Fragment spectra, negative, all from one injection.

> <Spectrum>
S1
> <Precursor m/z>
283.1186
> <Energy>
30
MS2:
239.165=93.0
99.045=73.7 = C5H7O2-
83.050=100.0 = C5H7O-
Result: Tentative composition C14H19O6-. This scan alone may not settle the call. The spectrum may be mixed. Retention time: 10.7 min.

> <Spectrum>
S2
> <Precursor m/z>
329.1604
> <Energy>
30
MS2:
329.159=46.9 = precursor
297.681=24.3
149.101=22.7
144.088=26.0
143.071=34.4 = C7H11O3-
87.009=42.7 = C3H3O3-
59.014=100.0 = C2H3O2-
Result: Tentative composition C16H25O7-. This scan alone may not settle the call. The spectrum may be mixed. Retention time: 10.7 min.

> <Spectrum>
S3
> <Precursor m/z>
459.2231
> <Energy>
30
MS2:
241.304=26.9
112.940=22.4
97.906=24.1
97.066=23.9 = C6H9O-
94.097=20.8
59.014=100.0 = C2H3O2-
Result: The ion is C22H35O10-. This scan alone may not settle the call. The spectrum may be mixed. Retention time: 10.6 min.

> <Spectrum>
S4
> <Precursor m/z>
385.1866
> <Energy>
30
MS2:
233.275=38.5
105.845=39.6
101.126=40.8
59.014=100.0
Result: The ion is C19H29O8-. This scan alone may not settle the call. Much of the strong signal is not assigned to this ion. The spectrum may be mixed. Retention time: 10.7 min.

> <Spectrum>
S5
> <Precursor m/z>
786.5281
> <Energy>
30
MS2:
786.527=52.3 = precursor
545.495=6.2 = C36H65O3-
295.265=9.1
281.249=88.7 = C18H33O2-
280.237=8.5
279.233=100.0 = C18H31O2-
269.249=42.8 = C17H33O2-
267.233=97.9 = C17H31O2-
253.218=17.2 = C16H29O2-
Result: Tentatively the lipid PS 36:2 (C42H78NO10P, [M-H]-). Retention time: 10.7 min.

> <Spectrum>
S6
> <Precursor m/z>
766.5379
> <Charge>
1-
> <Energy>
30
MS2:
766.544=11.2 = precursor
635.589=9.2
319.229=14.8 = C20H31O3-
303.233=31.1 = C20H31O2-
281.249=27.0 = C18H33O2-
277.217=100.0 = C18H29O2-
267.234=14.5 = C17H31O2-
255.232=13.1 = C16H31O2-
253.759=10.1
209.903=11.8
Result: C43H77NO8P-; most likely C43H78NO8P as [M-H]-. No structure assigned. Class: Glycerophospholipids. Retention time: 10.7 min.
Ranked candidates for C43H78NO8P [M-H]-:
CCC=CCC=CCC=CCCCCCCCC(=O)OC(COC(=O)CCCCCCCC=CCCCCCCCC)COP(=O)(O)OCCN(C)C, p=0.12
not listed, p=0.88

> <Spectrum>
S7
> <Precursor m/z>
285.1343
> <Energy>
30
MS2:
285.136=65.7 = precursor
193.916=31.9
101.878=35.2
59.014=100.0 = C2H3O2-
Result: Tentative composition C14H21O6-. This scan alone may not settle the call. The spectrum may be mixed. Retention time: 10.7 min.

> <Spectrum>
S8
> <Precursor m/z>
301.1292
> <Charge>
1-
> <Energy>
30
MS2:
246.821=21.8
241.106=21.8
186.138=20.5
59.014=100.0 = C2H3O2-
Result: Tentative composition C14H21O7-. The spectrum may be mixed. Retention time: 10.7 min.

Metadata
Organism: Caenorhabditis elegans
Mass spectrometer: Thermo Orbitrap ID-X Tribrid
Medium: NGM plates with OP50, 51 mM NaCl
Method: negative mode lipidomics, C18
Time: day 1 adult
Genotype: wild type
Material: whole worms (day 1 adults)
Run details: sample source: C.Elegans tissue
Study: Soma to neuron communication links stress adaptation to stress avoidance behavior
